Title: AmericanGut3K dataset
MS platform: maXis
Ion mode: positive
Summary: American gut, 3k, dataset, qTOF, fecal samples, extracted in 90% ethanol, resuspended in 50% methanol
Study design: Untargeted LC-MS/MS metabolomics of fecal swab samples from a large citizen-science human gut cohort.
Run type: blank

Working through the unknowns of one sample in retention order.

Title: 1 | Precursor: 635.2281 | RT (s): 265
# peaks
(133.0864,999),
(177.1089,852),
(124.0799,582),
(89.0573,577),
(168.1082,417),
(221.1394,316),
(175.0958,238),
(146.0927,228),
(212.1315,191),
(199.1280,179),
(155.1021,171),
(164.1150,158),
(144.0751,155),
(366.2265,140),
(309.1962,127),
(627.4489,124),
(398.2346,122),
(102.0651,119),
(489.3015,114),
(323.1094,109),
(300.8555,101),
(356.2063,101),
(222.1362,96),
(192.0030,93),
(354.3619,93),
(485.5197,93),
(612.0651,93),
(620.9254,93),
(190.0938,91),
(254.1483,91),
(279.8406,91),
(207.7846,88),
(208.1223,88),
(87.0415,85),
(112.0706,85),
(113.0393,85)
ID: By mass alone: 133.0864 C6H13O3+, 113.0393 C9H5+, 102.0651 C3H8N3O+. Possible markers: 133.0864 (polyethylene glycol unit). No confident formula. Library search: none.

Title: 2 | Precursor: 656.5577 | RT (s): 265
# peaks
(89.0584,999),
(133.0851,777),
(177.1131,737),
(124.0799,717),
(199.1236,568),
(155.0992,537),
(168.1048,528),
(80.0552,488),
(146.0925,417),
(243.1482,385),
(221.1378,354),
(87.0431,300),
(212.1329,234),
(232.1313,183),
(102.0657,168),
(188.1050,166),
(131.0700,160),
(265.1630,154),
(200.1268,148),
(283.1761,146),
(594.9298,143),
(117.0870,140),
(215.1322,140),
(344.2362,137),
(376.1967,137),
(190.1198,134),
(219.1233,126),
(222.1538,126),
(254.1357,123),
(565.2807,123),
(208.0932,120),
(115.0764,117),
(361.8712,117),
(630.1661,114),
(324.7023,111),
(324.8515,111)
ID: By mass alone: 102.0657 C3H8N3O+, 87.0431 C4H7O2+. No confident formula. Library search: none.

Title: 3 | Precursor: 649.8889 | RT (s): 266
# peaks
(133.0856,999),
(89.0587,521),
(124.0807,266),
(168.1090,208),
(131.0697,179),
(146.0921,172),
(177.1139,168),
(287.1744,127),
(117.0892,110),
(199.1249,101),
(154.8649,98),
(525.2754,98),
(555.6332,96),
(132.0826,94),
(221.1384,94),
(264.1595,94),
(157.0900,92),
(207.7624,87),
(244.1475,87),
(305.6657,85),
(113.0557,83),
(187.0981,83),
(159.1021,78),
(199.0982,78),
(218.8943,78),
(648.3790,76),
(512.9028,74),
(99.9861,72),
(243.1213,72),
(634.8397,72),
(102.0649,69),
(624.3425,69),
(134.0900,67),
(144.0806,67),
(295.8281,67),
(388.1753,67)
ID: By mass alone: 159.1021 C8H15O3+, 144.0806 C10H10N+, 89.0587 C4H9O2+. Possible markers: 89.0587 (polyethylene glycol unit). No confident formula. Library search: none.

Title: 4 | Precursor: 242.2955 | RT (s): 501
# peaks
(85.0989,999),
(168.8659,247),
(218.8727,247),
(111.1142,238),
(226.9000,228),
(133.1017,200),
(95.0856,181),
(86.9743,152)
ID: No confident formula. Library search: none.
